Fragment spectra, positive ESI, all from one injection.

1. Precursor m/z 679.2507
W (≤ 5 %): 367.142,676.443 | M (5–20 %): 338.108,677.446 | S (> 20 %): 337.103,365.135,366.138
Ranked ion formulas (unconfirmed): C40H39O10+ (80% of fragment height). RT = 521 s

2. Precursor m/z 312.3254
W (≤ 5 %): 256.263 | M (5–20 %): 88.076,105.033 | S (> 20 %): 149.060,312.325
Ion formula probably C20H42NO+. A better scan would help confirm this. RT = 531 s

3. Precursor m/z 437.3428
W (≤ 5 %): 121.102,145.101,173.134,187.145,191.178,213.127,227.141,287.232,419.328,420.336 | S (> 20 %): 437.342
Ion formula C30H45O2+; adduct and structure open. A better scan would help confirm this. RT = 531 s.
Annotated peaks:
m/z 437.342 C30H45O2+ (precursor)
m/z 419.328 C30H43O+ (H2O lost)
m/z 227.141 C16H19O+
m/z 213.127 C15H17O+
m/z 191.178 C14H23+
m/z 173.134 C13H17+
m/z 145.101 C11H13+
m/z 121.102 C9H13+

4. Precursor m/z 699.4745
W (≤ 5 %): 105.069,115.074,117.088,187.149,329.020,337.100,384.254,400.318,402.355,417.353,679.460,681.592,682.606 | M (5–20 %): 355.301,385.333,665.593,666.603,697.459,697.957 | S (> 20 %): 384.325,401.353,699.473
Tentatively the lipid PC 30:4 (C38H68NO8P, [M+H]+). What was isolated is the M+1 isotope of that ion. RT = 548 s

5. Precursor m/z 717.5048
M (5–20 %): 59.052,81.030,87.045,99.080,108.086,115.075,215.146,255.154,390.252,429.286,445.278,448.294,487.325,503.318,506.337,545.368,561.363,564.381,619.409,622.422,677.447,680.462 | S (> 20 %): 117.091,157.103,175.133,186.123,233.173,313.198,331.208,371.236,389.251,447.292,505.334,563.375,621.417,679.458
Ranked ion formulas (unconfirmed): C46H69O6+ (91% of fragment height). Low-mass fragments fit 87.045 C4H7O2+. RT = 550 s

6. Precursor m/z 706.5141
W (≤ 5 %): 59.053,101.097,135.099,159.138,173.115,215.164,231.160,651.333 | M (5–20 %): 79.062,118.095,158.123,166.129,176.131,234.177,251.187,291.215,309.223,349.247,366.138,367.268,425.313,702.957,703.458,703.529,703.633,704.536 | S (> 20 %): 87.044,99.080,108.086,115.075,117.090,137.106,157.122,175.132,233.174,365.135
Ion formula probably C41H73NO6P+. Another ion of the same compound would help confirm this. RT = 551 s

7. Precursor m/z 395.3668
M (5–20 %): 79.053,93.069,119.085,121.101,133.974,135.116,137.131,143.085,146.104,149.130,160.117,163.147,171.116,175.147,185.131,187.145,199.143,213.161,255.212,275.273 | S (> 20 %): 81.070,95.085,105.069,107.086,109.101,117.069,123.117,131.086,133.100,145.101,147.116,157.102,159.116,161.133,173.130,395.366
Ion formula probably C29H47+. Class: Steroids and steroid derivatives. RT = 554 s.
Ranked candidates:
Ikshusterol, CCC(CCC(C)C1CCC2C3C(O)C=C4CC(O)CCC4(C)C3CCC12C)C(C)C as [M+H-2H2O]+ (19%)
Stigmast-4-ene-3,6-diol, CCC(CCC(C)C1CCC2C3CC(O)C4=CC(O)CCC4(C)C3CCC12C)C(C)C as [M+H-2H2O]+ (4%)
CCC(CCC(C)C1CCC2C3C=CC4=CC=CCC4(C)C3CCC12C)C(C)C as [M+H]+ (4%)
something else (73%)
Annotated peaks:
m/z 395.366 C29H47+ (precursor)
m/z 275.273 C20H35+
m/z 255.212 C19H27+
m/z 185.131 C14H17+
m/z 175.147 C13H19+
m/z 171.116 C13H15+
m/z 163.147 C12H19+
m/z 161.133 C12H17+
m/z 159.116 C12H15+
m/z 157.102 C12H13+
m/z 147.116 C11H15+
m/z 145.101 C11H13+
m/z 143.085 C11H11+
m/z 137.131 C10H17+
m/z 135.116 C10H15+
m/z 133.100 C10H13+
m/z 131.086 C10H11+
m/z 123.117 C9H15+
m/z 121.101 C9H13+
m/z 119.085 C9H11+
m/z 117.069 C9H9+
m/z 109.101 C8H13+
m/z 107.086 C8H11+
m/z 105.069 C8H9+
m/z 95.085 C7H11+
m/z 93.069 C7H9+
m/z 81.070 C6H9+
m/z 79.053 C6H7+

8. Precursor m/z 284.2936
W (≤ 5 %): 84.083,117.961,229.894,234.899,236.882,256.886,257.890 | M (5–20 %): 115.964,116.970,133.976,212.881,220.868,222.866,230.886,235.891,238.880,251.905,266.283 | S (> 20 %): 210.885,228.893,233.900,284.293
Ion formula probably C18H38NO+. A better scan would help confirm this. Some main peaks are unassigned, so the spectrum may be mixed. RT = 554 s

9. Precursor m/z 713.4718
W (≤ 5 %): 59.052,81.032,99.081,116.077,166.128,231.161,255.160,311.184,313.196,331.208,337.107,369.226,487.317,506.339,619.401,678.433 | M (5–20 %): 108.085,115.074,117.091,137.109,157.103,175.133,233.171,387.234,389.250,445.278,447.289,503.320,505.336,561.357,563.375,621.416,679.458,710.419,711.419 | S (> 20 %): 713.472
Precursor loses H2O + NH3 to 678.433. Low-mass fragments fit 137.109 C8H13N2+. RT = 558 s

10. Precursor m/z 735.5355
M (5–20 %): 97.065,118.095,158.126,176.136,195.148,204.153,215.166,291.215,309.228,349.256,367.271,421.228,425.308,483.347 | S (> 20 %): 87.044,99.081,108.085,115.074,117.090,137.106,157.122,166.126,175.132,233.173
Ion formula probably C42H76N2O6P+. A better scan would help confirm this. RT = 560 s.
Annotated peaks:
m/z 421.228 C22H34N2O4P+
m/z 367.271 C17H40N2O4P+
m/z 195.148 C11H19N2O+
m/z 175.132 C9H19O3+
m/z 157.122 C9H17O2+
m/z 137.106 C8H13N2+
m/z 117.090 C6H13O2+
m/z 99.081 C6H11O+
m/z 97.065 C6H9O+
m/z 87.044 C4H7O2+

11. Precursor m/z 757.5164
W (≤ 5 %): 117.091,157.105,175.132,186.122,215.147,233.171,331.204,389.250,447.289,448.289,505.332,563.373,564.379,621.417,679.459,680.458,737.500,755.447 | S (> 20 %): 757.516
Ion formula probably C43H75NaO7P+. Another ion of the same compound would help confirm this. RT = 561 s

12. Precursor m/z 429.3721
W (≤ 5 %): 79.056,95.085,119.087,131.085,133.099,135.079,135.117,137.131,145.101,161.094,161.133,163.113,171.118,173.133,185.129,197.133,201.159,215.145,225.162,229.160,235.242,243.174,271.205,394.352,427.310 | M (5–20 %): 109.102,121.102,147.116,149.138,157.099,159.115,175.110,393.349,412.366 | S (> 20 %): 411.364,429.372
C29H49O2+; most likely C29H48O2 as [M+H]+. No structure assigned. RT = 564 s.
Ranked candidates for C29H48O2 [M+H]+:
CCC(CCC(C)C1CCC2C3C(=O)C=C4CC(O)CCC4(C)C3CCC12C)C(C)C (23%)
6alpha-hydroxystigmast-4-en-3-one, CCC(CCC(C)C1CCC2C3CC(O)C4=CC(=O)CCC4(C)C3CCC12C)C(C)C (10%)
CCC(CCC(C)C1CCC2C3C(C=O)=C4CC(O)CCC4(C)C3CCC12C)C(C)C (5%)
something else (62%)
Annotated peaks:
m/z 429.372 C29H49O2+ (precursor)
m/z 411.364 C29H47O+ (H2O lost)
m/z 393.349 C29H45+ (2 H2O lost)
m/z 271.205 C19H27O+
m/z 243.174 C17H23O+
m/z 235.242 C17H31+
m/z 229.160 C16H21O+
m/z 225.162 C17H21+
m/z 215.145 C15H19O+
m/z 197.133 C15H17+
m/z 175.110 C12H15O+
m/z 173.133 C13H17+
m/z 171.118 C13H15+
m/z 163.113 C11H15O+
m/z 161.133 C12H17+
m/z 147.116 C11H15+
m/z 145.101 C11H13+
m/z 135.117 C10H15+
m/z 131.085 C10H11+
m/z 121.102 C9H13+
m/z 119.087 C9H11+
m/z 109.102 C8H13+
m/z 95.085 C7H11+
m/z 79.056 C6H7+

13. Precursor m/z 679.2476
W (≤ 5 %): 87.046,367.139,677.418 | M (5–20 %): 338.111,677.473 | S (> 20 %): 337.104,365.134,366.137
Ranked ion formulas (unconfirmed): C29H43O18+ (80% of fragment height). RT = 566 s

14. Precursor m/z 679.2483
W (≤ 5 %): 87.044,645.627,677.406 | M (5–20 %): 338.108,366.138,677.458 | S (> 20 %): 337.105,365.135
Ranked ion formulas (unconfirmed): C29H43O18+ (75% of fragment height). RT = 567 s

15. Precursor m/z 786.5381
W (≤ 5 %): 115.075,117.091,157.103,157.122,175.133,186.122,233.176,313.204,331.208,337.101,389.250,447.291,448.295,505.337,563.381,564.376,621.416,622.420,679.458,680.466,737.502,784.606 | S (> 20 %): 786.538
Tentatively the lipid PC O-36:6 (C44H78NO7P, [M+Na]+). Another ion of the same compound would help confirm this. RT = 572 s.
Annotated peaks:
m/z 786.538 C44H78NNaO7P+ (precursor)
m/z 233.176 C12H25O4+
m/z 175.133 C9H19O3+
m/z 157.122 C9H17O2+
m/z 157.103 C12H13+
m/z 117.091 C6H13O2+
m/z 115.075 C6H11O2+

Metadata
Species: Homo sapiens
MS platform: maXis
Preparation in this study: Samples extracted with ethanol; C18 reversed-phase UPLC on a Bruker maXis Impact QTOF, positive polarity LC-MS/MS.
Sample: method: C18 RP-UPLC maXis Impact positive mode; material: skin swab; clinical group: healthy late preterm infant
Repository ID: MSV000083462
